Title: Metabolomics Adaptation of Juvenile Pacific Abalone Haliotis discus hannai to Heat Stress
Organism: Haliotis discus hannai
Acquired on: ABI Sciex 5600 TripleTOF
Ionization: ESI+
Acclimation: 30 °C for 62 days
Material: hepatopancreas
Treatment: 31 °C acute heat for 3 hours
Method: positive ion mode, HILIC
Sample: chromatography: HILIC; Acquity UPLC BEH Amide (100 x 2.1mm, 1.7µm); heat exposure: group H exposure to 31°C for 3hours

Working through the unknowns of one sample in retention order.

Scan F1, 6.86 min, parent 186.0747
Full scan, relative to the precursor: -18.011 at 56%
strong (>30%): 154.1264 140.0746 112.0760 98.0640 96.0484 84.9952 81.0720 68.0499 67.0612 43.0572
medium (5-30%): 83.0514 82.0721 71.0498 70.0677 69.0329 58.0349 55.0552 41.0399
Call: The ion is C8H12NO4+. A better scan would help confirm this. Some main peaks are unassigned, so the spectrum may be mixed.

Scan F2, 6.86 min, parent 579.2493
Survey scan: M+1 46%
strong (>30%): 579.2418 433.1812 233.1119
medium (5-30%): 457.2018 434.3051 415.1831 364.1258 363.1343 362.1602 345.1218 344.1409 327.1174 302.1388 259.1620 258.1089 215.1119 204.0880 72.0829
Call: Small ions: 72.0829 C4H10N+. Tentative formulas, best first: C32H39N2O6S+, score 0.11.

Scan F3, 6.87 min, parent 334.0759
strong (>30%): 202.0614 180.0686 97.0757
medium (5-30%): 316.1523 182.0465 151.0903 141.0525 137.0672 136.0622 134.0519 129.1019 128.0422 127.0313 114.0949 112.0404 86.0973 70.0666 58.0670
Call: Small ions: 112.0404 C5H6NO2+, 86.0973 C5H12N+, 70.0666 C4H8N+, 58.0670 C3H8N+.

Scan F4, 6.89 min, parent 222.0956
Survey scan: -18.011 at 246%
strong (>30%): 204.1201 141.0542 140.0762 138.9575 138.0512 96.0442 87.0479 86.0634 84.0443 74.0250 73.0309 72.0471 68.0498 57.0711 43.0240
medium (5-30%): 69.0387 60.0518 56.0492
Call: Small ions: 57.0711 C4H9+, 56.0492 C3H6N+.

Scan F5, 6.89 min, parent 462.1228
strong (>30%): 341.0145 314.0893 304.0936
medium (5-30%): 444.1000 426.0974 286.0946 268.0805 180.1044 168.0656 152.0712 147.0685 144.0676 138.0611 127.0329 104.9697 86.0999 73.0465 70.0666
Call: Precursor loses C6H8O6 to 286.0946. Small ions: 70.0666 C4H8N+.

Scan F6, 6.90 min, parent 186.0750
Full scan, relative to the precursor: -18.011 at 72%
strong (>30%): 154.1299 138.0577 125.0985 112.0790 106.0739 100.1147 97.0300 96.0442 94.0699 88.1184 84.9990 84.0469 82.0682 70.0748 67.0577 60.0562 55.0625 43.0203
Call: Best ion formula, uncertain: C8H12NO4+. Some main peaks are unassigned, so the spectrum may be mixed.

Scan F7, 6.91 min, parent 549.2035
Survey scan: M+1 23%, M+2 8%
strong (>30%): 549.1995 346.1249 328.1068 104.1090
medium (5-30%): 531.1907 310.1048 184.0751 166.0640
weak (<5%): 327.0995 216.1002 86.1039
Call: Small ions: 104.1090 C5H14NO+. Tentative formulas, best first: C26H33N2O11+, score 0.17.

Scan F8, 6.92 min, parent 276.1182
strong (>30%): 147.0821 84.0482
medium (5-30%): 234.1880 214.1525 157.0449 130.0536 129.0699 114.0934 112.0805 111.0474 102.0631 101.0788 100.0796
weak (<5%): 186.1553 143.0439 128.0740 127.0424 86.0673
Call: The ion is C10H18N3O6+. Some main peaks are unassigned, so the spectrum may be mixed.

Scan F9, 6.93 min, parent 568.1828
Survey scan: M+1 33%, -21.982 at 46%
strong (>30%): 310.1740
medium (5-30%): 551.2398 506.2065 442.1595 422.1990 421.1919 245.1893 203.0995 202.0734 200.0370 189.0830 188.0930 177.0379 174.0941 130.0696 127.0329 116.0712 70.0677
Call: Small ions: 116.0712 C5H10NO2+.

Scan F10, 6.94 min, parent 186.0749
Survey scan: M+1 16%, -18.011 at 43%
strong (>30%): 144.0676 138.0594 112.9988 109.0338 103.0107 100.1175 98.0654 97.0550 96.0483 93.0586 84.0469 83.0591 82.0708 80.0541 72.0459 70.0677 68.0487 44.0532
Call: The ion is C8H12NO4+. Some main peaks are unassigned, so the spectrum may be mixed.

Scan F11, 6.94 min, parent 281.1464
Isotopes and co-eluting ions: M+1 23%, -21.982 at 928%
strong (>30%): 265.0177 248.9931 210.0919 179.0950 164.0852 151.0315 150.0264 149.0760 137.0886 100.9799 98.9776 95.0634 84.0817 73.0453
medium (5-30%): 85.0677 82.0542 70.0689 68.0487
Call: Small ions: 84.0817 C5H10N+.

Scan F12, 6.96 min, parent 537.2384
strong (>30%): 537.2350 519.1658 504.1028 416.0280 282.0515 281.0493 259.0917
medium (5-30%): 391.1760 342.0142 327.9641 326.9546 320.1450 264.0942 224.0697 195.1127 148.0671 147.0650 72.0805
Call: Small ions: 72.0805 C4H10N+.

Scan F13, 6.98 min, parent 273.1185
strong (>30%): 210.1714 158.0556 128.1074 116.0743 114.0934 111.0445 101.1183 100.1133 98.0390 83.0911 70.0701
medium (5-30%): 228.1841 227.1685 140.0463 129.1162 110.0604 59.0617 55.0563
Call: Small ions: 59.0617 C2H7N2+, 55.0563 C4H7+.

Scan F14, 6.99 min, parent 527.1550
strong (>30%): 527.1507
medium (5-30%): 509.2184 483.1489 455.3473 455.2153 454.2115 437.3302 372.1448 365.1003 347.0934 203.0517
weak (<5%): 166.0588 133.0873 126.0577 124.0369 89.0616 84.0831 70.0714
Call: Precursor loses C6H12O6 to 347.0934, C12H20O10 to 203.0517. Small ions: 89.0616 C4H9O2+.

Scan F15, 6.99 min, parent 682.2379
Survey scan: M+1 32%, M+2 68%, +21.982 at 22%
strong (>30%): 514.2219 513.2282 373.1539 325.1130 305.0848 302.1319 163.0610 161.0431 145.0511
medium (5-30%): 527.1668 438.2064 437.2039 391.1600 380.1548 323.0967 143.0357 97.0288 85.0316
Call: Best ion formula, uncertain: C24H44NO21+.
Peaks:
  m/z 514.2219 C20H36NO14+ (loss of C4H8O7)
  m/z 437.2039 C19H33O11+
  m/z 391.1600 C17H27O10+
  m/z 380.1548 C15H26NO10+
  m/z 373.1539 C17H25O9+
  m/z 305.0848 C19H13O4+
  m/z 163.0610 C6H11O5+
  m/z 145.0511 C6H9O4+
  m/z 143.0357 C6H7O4+
  m/z 97.0288 C5H5O2+

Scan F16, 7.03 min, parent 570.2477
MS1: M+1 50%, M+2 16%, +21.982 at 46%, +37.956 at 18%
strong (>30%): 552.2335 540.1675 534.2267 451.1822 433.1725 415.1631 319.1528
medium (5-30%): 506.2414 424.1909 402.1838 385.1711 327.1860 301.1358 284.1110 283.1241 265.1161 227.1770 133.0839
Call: Precursor loses CH2O2 + H2O to 506.2414.

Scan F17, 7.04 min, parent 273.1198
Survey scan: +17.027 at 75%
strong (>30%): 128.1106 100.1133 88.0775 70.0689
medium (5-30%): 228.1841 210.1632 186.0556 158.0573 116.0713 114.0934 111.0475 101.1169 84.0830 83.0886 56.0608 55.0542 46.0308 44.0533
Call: Small ions: 116.0713 C5H10NO2+, 114.0934 C6H12NO+, 100.1133 C6H14N+, 88.0775 C4H10NO+, 84.0830 C5H10N+, 55.0542 C4H7+.

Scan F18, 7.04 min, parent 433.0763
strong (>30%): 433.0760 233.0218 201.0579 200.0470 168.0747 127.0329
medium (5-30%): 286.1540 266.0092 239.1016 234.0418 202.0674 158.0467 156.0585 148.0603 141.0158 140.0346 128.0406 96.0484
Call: Tentative formulas, best first: C17H19N2NaO8P+, score 0.19.

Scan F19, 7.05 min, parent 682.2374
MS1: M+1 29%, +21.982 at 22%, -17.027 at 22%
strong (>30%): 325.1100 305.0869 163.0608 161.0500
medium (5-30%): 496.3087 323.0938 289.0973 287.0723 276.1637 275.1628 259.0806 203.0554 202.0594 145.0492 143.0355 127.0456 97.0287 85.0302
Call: Best ion formula, uncertain: C24H44NO21+. A better scan would help confirm this.
Peaks:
  m/z 325.1100 C19H17O5+
  m/z 323.0938 C19H15O5+
  m/z 305.0869 C12H17O9+
  m/z 287.0723 C19H11O3+
  m/z 276.1637 C16H22NO3+
  m/z 203.0554 C8H11O6+
  m/z 163.0608 C6H11O5+
  m/z 145.0492 C6H9O4+
  m/z 143.0355 C6H7O4+
  m/z 97.0287 C5H5O2+
  m/z 85.0302 C4H5O2+

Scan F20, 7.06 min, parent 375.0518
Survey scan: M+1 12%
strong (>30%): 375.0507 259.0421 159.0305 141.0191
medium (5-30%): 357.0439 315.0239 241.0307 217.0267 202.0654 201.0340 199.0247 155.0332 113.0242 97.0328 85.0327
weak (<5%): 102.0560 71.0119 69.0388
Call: Precursor loses H2O to 357.0439, C6H8O6 to 199.0247. Small ions: 102.0560 C4H8NO2+, 71.0119 C3H3O2+.

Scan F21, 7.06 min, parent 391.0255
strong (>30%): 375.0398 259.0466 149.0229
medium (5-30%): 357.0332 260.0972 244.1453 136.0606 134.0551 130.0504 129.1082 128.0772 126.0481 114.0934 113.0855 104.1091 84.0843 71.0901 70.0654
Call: Small ions: 114.0934 C6H12NO+, 104.1091 C5H14NO+, 70.0654 C4H8N+.

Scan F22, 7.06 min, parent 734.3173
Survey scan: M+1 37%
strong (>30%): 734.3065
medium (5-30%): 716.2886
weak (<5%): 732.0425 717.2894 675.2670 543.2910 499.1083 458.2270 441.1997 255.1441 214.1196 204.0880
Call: No confident match or formula.

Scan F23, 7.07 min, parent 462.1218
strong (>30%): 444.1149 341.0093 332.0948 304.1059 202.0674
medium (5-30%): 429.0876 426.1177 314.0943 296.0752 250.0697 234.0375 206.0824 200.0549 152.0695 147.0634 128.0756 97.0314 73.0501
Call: Precursor loses H2O to 444.1149.

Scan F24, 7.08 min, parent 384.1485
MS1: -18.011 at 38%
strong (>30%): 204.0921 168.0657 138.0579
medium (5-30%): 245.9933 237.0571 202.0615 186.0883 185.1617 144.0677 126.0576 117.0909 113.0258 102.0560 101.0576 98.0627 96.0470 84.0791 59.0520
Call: C14H26NO11+; most likely C14H25NO11 as [M+H]+. No structure assigned. Some main peaks are unassigned, so the spectrum may be mixed.

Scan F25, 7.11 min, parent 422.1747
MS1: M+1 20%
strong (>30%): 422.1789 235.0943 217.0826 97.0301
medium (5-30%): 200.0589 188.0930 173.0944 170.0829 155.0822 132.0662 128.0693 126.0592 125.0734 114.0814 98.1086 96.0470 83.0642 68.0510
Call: Small ions: 132.0662 C5H10NO3+, 125.0734 C6H9N2O+, 68.0510 C4H6N+.
